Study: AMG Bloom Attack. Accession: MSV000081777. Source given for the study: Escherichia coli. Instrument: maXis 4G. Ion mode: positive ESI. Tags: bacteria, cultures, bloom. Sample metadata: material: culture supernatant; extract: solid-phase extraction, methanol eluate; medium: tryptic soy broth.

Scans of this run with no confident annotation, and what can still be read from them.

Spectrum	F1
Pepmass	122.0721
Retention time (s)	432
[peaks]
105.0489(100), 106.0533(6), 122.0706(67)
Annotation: Ion formula C6H8N3+; adduct and structure open. This scan alone may not settle the call.

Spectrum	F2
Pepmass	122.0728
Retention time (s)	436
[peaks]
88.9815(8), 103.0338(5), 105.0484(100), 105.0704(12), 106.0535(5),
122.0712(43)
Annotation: C6H8N3+; most likely C6H7N3 as [M+H]+. No structure assigned.

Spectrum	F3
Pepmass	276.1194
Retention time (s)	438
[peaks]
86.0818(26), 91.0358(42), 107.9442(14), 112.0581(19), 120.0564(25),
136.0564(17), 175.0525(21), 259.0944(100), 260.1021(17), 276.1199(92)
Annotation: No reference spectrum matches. Formula candidates: C13H17F3NO2+, score 0.23.

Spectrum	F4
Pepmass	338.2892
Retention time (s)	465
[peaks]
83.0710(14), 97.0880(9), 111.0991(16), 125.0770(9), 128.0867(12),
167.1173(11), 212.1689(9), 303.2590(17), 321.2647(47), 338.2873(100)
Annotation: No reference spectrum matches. No formula scored well.

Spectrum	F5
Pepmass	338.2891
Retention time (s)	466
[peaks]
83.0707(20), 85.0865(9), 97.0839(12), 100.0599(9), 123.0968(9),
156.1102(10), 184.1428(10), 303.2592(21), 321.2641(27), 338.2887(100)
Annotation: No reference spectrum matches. No formula scored well.

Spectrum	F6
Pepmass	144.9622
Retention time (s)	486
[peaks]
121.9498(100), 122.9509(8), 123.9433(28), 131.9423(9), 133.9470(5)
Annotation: Likely inorganic or metal-containing ion. (p = 0.80)

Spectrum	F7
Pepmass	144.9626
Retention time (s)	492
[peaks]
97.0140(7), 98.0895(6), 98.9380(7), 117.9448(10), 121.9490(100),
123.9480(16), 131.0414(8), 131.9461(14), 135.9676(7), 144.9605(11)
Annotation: Likely inorganic or metal-containing ion. (p = 0.80)

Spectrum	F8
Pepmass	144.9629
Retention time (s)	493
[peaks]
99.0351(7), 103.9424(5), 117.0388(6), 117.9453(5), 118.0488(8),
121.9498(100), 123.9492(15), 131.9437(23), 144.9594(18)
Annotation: Likely inorganic or metal-containing ion. (p = 0.80)
